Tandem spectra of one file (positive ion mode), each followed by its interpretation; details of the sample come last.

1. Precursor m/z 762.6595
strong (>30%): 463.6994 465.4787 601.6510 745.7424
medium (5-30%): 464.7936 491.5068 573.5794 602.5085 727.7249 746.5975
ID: Composition C47H88NO6+; not identified further. A better scan would help confirm this. Retention 25.4 min.

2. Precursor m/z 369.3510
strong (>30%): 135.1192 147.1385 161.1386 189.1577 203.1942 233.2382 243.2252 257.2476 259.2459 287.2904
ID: Best ion formula, uncertain: C27H45+. A better scan would help confirm this. Much of the strong signal is not assigned to this ion. Retention 25.5 min.

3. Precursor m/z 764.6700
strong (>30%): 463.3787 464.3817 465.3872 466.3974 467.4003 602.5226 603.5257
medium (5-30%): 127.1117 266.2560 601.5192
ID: By mass alone: 127.1117 C8H15O+. Formula: undetermined. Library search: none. Retention 25.5 min.

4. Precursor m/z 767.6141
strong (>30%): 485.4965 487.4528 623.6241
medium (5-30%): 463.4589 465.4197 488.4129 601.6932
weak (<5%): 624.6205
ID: Composition C47H84NaO6+; not identified further. A better scan would help confirm this. Retention 25.5 min.

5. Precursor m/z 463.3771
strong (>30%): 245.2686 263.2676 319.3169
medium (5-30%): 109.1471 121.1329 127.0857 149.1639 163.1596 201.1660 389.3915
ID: Composition C29H51O4+; not identified further. A better scan would help confirm this. Much of the strong signal is not assigned to this ion. Retention 25.5 min.

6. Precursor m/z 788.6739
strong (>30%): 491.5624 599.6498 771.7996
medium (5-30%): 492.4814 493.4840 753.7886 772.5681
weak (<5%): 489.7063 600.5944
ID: Best ion formula, uncertain: C49H90NO6+. Much of the strong signal is not assigned to this ion. Retention 25.5 min.

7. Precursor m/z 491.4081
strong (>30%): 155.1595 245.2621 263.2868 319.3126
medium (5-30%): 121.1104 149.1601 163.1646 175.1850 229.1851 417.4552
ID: Composition C31H55O4+; not identified further. A better scan would help confirm this. Retention 25.6 min.

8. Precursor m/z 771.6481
strong (>30%): 229.1802 [C13H25O3+] 525.4675 [C36H61O2+] 543.4779 [C36H63O3+] 599.5045 [C39H67O4+] 771.6502 [C49H87O6+ precursor]
medium (5-30%): 95.0854 [C7H11+] 155.1432 [C10H19O+] 261.2215 [C18H29O+] 600.5082 617.5157 [C39H69O5+]
ID: C49H87O6+; most likely C49H86O6 as [M+H]+. No structure assigned. (p = 0.86). Retention 25.6 min.

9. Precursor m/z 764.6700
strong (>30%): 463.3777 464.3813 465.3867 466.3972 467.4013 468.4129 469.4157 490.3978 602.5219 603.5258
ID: Formula: undetermined. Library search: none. Retention 25.6 min.

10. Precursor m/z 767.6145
strong (>30%): 767.6154 [C47H84NaO6+ precursor]
medium (5-30%): 463.3779 [C29H51O4+] 465.3937 [C29H53O4+] 467.4088 485.3601 487.3754 [C29H52NaO4+] 489.3928 511.3760 [C31H52NaO4+] 601.5188
weak (<5%): 623.5009 [C39H68NaO4+]
ID: Best ion formula, uncertain: C47H84NaO6+. Retention 25.6 min.

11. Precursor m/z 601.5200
strong (>30%): 95.0853 [C7H11+] 601.5170 [C39H69O4+ precursor]
medium (5-30%): 93.0696 [C7H9+] 107.0853 [C8H11+] 109.1010 [C8H13+] 121.1011 [C9H13+] 123.1167 [C9H15+] 135.1168 [C10H15+] 149.1325 [C11H17+] 263.2369 [C18H31O+]
ID: C39H69O4+; most likely C39H70O5 as [M+H-H2O]+. No structure assigned. (p = 0.84). Retention 25.6 min.

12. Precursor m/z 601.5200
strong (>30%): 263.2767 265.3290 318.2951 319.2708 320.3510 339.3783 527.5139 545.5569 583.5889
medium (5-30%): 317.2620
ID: Best ion formula, uncertain: C39H69O4+. A better scan would help confirm this. Retention 25.6 min.

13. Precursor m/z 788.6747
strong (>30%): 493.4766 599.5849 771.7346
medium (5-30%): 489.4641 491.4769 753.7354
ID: Best ion formula, uncertain: C49H90NO6+. Much of the strong signal is not assigned to this ion. Retention 25.7 min.

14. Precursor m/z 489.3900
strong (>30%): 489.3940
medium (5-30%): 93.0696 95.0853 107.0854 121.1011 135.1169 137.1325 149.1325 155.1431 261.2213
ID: By mass alone: 155.1431 C10H19O+, 149.1325 C11H17+, 137.1325 C10H17+, 135.1169 C10H15+, 121.1011 C9H13+, 107.0854 C8H11+, 95.0853 C7H11+, 93.0696 C7H9+. Ranked ion formulas (unconfirmed): C26H53N2O6+ (96% of fragment height). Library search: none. Retention 25.7 min.

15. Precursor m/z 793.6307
strong (>30%): 793.6310 [C49H86NaO6+ precursor]
medium (5-30%): 489.3941 [C31H53O4+] 493.4254 [C31H57O4+] 511.3759 515.4072 599.5039 [C39H67O4+] 621.4853 [C39H66NaO4+]
weak (<5%): 155.1431 [C10H19O+] 491.4096 [C31H55O4+] 513.3914
ID: Best ion formula, uncertain: C49H86NaO6+. Retention 25.7 min.

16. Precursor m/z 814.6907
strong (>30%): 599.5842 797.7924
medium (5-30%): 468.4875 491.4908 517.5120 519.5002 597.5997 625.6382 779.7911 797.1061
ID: Composition C51H92NO6+; not identified further. A better scan would help confirm this. Much of the strong signal is not assigned to this ion. Retention 25.7 min.

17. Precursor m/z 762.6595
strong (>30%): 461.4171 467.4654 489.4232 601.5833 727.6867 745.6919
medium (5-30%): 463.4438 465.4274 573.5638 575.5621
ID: Best ion formula, uncertain: C47H88NO6+. A better scan would help confirm this. Retention 25.8 min.

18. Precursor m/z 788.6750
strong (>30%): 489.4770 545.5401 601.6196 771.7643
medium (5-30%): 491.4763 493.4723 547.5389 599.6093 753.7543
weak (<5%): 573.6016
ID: Best ion formula, uncertain: C49H90NO6+. A better scan would help confirm this. Retention 25.8 min.

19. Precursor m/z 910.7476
strong (>30%): 599.5039 [C39H67O4+]
medium (5-30%): 95.0853 [C7H11+] 109.1010 [C8H13+] 121.1013 [C9H13+] 123.1168 [C9H15+] 133.1013 [C10H13+] 135.1168 [C10H15+] 263.2370 [C18H31O+]
weak (<5%): 149.1324 [C11H17+] 161.1326 [C12H17+]
ID: Best ion formula, uncertain: C57H100NO7+. Retention 25.8 min.

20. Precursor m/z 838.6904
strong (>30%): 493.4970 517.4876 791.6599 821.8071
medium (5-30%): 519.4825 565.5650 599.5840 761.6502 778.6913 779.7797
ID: Best ion formula, uncertain: C53H92NO6+. Retention 25.9 min.

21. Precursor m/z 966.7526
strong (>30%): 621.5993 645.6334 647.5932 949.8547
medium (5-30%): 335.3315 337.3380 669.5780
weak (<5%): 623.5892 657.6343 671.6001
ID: Best ion formula, uncertain: C63H100NO6+. Retention 25.9 min.

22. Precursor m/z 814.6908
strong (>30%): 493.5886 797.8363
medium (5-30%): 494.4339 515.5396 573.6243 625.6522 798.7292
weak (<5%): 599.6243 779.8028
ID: Best ion formula, uncertain: C51H92NO6+. Retention 25.9 min.

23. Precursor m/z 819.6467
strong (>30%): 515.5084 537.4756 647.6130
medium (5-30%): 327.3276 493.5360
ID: Composition C51H88NaO6+; not identified further. A better scan would help confirm this. Retention 26.0 min.

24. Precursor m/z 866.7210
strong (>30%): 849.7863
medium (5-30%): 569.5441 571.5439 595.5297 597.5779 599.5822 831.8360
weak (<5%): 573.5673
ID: Best ion formula, uncertain: C55H96NO6+. Much of the strong signal is not assigned to this ion. Retention 26.0 min.

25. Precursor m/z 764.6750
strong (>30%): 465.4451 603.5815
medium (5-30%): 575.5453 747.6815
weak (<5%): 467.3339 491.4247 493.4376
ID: Composition C47H90NO6+; not identified further. A better scan would help confirm this. Much of the strong signal is not assigned to this ion. Retention 26.0 min.

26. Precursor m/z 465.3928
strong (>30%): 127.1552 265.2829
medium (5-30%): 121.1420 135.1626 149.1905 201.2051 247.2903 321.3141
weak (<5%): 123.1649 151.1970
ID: Composition C29H53O4+; not identified further. A better scan would help confirm this. Retention 26.1 min.

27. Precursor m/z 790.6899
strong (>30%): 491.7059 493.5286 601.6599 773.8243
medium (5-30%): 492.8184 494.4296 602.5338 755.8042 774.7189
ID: Best ion formula, uncertain: C49H92NO6+. Retention 26.1 min.

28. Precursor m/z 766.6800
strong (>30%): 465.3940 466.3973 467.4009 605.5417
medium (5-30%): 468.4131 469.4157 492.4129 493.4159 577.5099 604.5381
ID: Best ion formula, uncertain: C47H90NO6+. The selected precursor is its M+2 isotope peak. Retention 26.1 min.

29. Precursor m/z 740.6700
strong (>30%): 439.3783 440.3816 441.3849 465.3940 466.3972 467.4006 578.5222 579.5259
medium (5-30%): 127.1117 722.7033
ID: By mass alone: 127.1117 C8H15O+. Formula: undetermined. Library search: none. Retention 26.1 min.

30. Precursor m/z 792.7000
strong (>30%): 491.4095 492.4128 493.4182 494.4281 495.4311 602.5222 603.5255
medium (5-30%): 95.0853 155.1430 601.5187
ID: By mass alone: 155.1430 C10H19O+, 95.0853 C7H11+. Formula: undetermined. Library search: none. Retention 26.1 min.

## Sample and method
Organism: Homo sapiens
Mass spectrometer: LTQ Velos ETD
Method: LC-MS/MS lipidomics positive mode
Material: blood plasma
Clinical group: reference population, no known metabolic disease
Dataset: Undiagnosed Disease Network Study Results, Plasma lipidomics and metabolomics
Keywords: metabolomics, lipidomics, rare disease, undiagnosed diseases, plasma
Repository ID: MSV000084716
